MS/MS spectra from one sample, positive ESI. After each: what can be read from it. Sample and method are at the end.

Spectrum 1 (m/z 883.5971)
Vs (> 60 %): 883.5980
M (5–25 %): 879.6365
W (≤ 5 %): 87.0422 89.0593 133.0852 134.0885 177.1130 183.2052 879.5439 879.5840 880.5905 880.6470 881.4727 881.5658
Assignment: Best ion formula, uncertain: C43H88NaO16+. This ion alone may not settle the call. It comes off at 406 s.

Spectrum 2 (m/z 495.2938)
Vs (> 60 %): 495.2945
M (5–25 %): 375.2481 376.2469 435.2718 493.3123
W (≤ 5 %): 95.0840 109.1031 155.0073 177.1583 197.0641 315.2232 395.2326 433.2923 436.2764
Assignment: Best ion formula, uncertain: C25H44NaO8+. This scan alone may not settle the call. Estimated probability 0.79. It comes off at 401 s.
Annotated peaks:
  197.0641 C6H13O7+
  375.2481 C21H36NaO4+
  433.2923 C24H42NaO5+ (loss of CH2O3)
  435.2718 C23H40NaO6+ (loss of C2H4O2)
  495.2945 precursor

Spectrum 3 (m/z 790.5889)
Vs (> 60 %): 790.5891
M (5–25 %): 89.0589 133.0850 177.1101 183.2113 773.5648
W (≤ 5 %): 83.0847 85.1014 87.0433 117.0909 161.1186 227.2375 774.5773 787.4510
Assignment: Ion C39H84NO14+, likely [M+NH4]+ of C39H80O14; structure open. Estimated probability 0.75. It comes off at 408 s.
Annotated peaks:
  83.0847 C6H11+
  85.1014 C6H13+
  87.0433 C4H7O2+
  89.0589 C4H9O2+
  117.0909 C6H13O2+
  133.0850 C6H13O3+
  161.1186 C11H15N+•
  183.2113 C13H27+
  227.2375 C15H31O+
  773.5648 C39H81O14+ (loss of NH3)
  790.5891 precursor
Ranked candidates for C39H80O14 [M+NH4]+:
  CCCCCCCCCCCCCOCCOCCOCCOCCOCCOCCOCCOCCOCCOCCOCCOCCOCCO 20%
  CC(C)CCCCCCCCCCOCCOCCOCCOCCOCCOCCOCCOCCOCCOCCOCCOCCOCCO 3%
  none of these 77%

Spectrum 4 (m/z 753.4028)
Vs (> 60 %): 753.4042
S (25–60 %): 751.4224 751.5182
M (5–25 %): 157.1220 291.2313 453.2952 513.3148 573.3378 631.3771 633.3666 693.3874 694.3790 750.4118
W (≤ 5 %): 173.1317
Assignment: Precursor loses C6H12O6 to 573.3378. Fragments with one fitting formula: 173.1317 C13H17+. No confident formula. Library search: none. It comes off at 403 s.

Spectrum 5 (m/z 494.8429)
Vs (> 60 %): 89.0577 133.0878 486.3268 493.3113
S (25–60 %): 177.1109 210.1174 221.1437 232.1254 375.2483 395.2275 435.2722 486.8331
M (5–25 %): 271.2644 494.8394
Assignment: No confident formula. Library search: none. It comes off at 405 s.

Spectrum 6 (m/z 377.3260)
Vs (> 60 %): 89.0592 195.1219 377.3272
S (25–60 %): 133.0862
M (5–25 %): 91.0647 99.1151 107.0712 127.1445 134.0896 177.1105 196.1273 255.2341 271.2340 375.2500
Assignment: [M+H]+ of C21H44O5; a weak lead is 2-[2-[2-(2-tridecoxyethoxy)ethoxy]ethoxy]ethanol, CCCCCCCCCCCCCOCCOCCOCCOCCO or something close to it. This scan alone may not settle the call. Estimated probability 0.56. It comes off at 419 s.
Annotated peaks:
  195.1219 C8H19O5+
  377.3272 precursor
Ranked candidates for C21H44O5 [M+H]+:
  2-[2-[2-(2-tridecoxyethoxy)ethoxy]ethoxy]ethanol, CCCCCCCCCCCCCOCCOCCOCCOCCO 56%
  none of these 44%

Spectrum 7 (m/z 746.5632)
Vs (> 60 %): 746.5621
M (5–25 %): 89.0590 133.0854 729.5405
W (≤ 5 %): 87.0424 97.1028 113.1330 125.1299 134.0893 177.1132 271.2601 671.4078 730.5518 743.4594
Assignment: Best ion formula, uncertain: C37H80NO13+. This scan alone may not settle the call. Estimated probability 0.73. It comes off at 410 s.
Annotated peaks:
  89.0590 C4H9O2+
  113.1330 C8H17+
  133.0854 C6H13O3+
  746.5621 precursor
Ranked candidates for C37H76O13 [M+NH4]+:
  CCCCCCCCCCCCCOCCOCCOCCOCCOCCOCCOCCOCCOCCOCCOCCOCCO 19%
  none of these 81%

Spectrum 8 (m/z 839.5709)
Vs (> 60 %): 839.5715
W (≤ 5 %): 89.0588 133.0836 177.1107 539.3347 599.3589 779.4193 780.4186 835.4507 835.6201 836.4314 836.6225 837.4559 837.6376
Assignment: Best ion formula, uncertain: C41H84NaO15+. This ion alone may not settle the call. It comes off at 407 s.

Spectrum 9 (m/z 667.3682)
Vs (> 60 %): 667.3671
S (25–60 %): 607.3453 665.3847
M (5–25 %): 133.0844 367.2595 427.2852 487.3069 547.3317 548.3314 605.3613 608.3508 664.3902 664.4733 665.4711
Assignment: Precursor loses C2H4O2 to 607.3453, C6H12O6 to 487.3069. No confident formula. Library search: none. It comes off at 401 s.

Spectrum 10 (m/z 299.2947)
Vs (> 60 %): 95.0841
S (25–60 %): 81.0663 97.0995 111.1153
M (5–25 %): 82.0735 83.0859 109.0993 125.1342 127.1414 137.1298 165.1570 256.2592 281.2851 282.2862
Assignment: Ion formula C19H39O2+; adduct and structure open. This scan alone may not settle the call. Much of the strong signal is not assigned to this ion. It comes off at 417 s.

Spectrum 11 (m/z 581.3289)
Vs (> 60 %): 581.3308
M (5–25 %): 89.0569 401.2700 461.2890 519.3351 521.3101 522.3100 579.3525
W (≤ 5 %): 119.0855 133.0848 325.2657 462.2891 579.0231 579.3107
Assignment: Best ion formula, uncertain: C31H49O10+. This scan alone may not settle the call. It comes off at 400 s.

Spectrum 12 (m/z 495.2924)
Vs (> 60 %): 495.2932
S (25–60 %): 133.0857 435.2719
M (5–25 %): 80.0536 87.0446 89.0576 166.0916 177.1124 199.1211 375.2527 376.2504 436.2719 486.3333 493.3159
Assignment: Precursor loses C2H4O2 to 435.2719. Fragments with one fitting formula: 87.0446 C4H7O2+. No confident formula. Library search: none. It comes off at 403 s.

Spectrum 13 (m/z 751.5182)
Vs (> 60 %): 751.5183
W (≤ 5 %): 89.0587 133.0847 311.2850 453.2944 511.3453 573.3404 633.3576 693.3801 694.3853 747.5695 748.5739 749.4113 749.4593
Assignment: Best ion formula, uncertain: C37H76NaO13+. This ion alone may not settle the call. It comes off at 409 s.

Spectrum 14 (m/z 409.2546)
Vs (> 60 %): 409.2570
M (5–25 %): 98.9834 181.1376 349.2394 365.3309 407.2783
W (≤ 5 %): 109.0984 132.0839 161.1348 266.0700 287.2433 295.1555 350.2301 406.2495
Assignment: Best ion formula, uncertain: C21H38NaO6+. This scan alone may not settle the call. It comes off at 402 s.

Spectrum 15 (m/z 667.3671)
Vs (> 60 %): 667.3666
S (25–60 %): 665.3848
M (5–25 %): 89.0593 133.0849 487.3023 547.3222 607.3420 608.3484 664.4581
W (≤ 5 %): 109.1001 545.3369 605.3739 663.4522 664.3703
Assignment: Precursor loses C2H4O2 to 607.3420, C6H12O6 to 487.3023. Fragments with one fitting formula: 89.0593 C4H9O2+. No confident formula. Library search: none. It comes off at 403 s.

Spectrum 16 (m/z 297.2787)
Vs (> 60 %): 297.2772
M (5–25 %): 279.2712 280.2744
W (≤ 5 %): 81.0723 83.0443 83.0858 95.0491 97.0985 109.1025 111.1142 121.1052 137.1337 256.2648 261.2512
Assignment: Ion C19H37O2+, likely [M+H]+ of C19H36O2; structure open. It comes off at 424 s.

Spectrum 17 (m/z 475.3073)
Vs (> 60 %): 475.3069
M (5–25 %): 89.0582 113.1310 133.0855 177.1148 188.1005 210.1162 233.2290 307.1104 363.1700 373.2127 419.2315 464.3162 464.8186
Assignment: No confident formula. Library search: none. It comes off at 406 s.

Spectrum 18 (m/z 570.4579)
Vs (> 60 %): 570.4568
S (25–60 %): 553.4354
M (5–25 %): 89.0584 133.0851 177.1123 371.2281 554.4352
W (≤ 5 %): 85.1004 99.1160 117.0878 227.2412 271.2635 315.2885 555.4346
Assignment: Ion formula C29H64NO9+; adduct and structure open. This scan alone may not settle the call. It comes off at 414 s.

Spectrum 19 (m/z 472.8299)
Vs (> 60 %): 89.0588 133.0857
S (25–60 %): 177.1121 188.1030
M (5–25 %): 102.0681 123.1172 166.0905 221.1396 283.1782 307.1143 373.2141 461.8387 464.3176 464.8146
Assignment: Fragments with one fitting formula: 123.1172 C9H15+, 89.0588 C4H9O2+. No confident formula. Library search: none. It comes off at 405 s.

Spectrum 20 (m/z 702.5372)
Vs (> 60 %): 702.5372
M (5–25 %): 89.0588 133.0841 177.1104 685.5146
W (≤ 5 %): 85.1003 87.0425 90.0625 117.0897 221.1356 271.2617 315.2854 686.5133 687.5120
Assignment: Best ion formula, uncertain: C35H76NO12+. This scan alone may not settle the call. It comes off at 410 s.

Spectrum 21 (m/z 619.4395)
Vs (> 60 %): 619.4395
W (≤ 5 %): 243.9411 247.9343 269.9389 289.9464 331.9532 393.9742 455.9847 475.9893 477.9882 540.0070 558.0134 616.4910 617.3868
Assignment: Ion formula C31H64NaO10+; adduct and structure open. This ion alone may not settle the call. It comes off at 413 s.

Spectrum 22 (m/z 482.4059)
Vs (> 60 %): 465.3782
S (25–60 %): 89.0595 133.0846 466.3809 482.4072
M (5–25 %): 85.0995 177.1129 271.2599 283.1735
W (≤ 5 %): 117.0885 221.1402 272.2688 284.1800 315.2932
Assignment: Ion C25H56NO7+, likely [M+NH4]+ of C25H52O7; structure open. Estimated probability 0.89. It comes off at 417 s.
Annotated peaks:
  283.1735 C12H27O7+
  465.3782 C25H53O7+ (loss of NH3)
  482.4072 precursor
Ranked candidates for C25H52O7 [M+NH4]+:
  CCCCCCCCCCCCCOCCOCCOCCOCCOCCOCCO 33%
  CC(C)CCCCCCCCCCOCCOCCOCCOCCOCCOCCO 15%
  none of these 52%

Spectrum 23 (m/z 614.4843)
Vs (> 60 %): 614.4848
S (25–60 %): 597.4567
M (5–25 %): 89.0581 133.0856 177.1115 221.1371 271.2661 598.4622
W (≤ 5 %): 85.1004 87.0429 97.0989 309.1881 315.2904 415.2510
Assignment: [M+NH4]+ of C31H64O10; a weak lead is CCCCCCCCCCCCCOCCOCCOCCOCCOCCOCCOCCOCCOCCO or something close to it. Estimated probability 0.51. It comes off at 413 s.
Annotated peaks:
  85.1004 C6H13+
  87.0429 C4H7O2+
  133.0856 C6H13O3+
  177.1115 C8H17O4+
  221.1371 C10H21O5+
  309.1881 C14H29O7+
  315.2904 C19H39O3+
  415.2510 C18H39O10+
  597.4567 C31H65O10+ (loss of NH3)
  614.4848 precursor
Ranked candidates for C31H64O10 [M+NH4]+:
  CCCCCCCCCCCCCOCCOCCOCCOCCOCCOCCOCCOCCOCCO 37%
  CC(C)CCCCCCCCCCOCCOCCOCCOCCOCCOCCOCCOCCOCCO 6%
  CCCCCCCCCCC(C)COCCOCCOCCOCCOCCOCCOCCOCCOCCO 4%
  none of these 53%

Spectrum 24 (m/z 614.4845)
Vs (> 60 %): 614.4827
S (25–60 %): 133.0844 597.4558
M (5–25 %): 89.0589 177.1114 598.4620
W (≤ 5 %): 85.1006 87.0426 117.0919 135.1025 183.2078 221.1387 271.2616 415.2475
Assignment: Best ion formula, uncertain: C31H68NO10+. This scan alone may not settle the call. Estimated probability 0.73. It comes off at 414 s.
Annotated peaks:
  85.1006 C6H13+
  89.0589 C4H9O2+
  177.1114 C8H17O4+
  221.1387 C10H21O5+
  271.2616 C17H35O2+
  597.4558 C31H65O10+ (loss of NH3)
  614.4827 precursor
Ranked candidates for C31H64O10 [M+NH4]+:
  CCCCCCCCCCCCCOCCOCCOCCOCCOCCOCCOCCOCCOCCO 13%
  CC(C)CCCCCCCCCCOCCOCCOCCOCCOCCOCCOCCOCCOCCO 5%
  none of these 82%

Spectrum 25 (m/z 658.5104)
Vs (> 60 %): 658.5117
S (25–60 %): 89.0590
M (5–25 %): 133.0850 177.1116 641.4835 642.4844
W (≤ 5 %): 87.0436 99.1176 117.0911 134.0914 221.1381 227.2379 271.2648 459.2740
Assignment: [M+NH4]+ of C33H68O11; a weak lead is C13-Alcohol-10-ethoxylate, CCCCCCCCCCCCCOCCOCCOCCOCCOCCOCCOCCOCCOCCOCCO or something close to it. Class: Organooxygen compounds. Estimated probability 0.52. It comes off at 412 s.
Annotated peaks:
  87.0436 C4H7O2+
  89.0590 C4H9O2+
  99.1176 C7H15+
  117.0911 C6H13O2+
  133.0850 C6H13O3+
  177.1116 C8H17O4+
  221.1381 C10H21O5+
  227.2379 C15H31O+
  641.4835 C33H69O11+ (loss of NH3)
  658.5117 precursor
Ranked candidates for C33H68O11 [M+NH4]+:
  C13-Alcohol-10-ethoxylate, CCCCCCCCCCCCCOCCOCCOCCOCCOCCOCCOCCOCCOCCOCCO 40%
  CC(C)CCCCCCCCCCOCCOCCOCCOCCOCCOCCOCCOCCOCCOCCO 7%
  none of these 53%

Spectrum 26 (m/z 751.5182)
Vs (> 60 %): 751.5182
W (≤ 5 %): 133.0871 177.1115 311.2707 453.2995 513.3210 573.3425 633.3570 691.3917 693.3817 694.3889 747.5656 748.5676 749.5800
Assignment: Best ion formula, uncertain: C37H76NaO13+. This ion alone may not settle the call. It comes off at 410 s.

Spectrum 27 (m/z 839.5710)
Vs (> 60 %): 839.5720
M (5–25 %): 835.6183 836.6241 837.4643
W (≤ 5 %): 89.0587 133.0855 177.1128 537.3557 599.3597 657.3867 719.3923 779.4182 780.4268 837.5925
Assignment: Best ion formula, uncertain: C41H84NaO15+. This ion alone may not settle the call. It comes off at 409 s.

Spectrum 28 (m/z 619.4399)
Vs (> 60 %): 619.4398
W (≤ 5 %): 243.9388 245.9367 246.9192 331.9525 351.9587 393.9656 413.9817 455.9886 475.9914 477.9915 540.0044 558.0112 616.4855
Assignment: Ion formula C31H64NaO10+; adduct and structure open. This ion alone may not settle the call. It comes off at 414 s.

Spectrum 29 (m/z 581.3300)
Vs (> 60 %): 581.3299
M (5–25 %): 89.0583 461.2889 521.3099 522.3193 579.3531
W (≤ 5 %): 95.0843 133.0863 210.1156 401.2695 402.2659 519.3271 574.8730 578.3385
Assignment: Best ion formula, uncertain: C29H50NaO10+. Estimated probability 0.57. It comes off at 402 s.
Annotated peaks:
  95.0843 C7H11+
  133.0863 C6H13O3+
  519.3271 C28H48NaO7+ (loss of CH2O3)
  522.3193 C29H46O8+•
  581.3299 precursor

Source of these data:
Organism: Homo sapiens
Mass spectrometer: maXis
Study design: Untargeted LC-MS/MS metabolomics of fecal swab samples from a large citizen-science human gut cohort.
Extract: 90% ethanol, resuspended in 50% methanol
Clinical group: unhealthy (not otherwise specified)
Material: feces
Dataset: AmericanGut3K dataset
Keywords: Fecal
MassIVE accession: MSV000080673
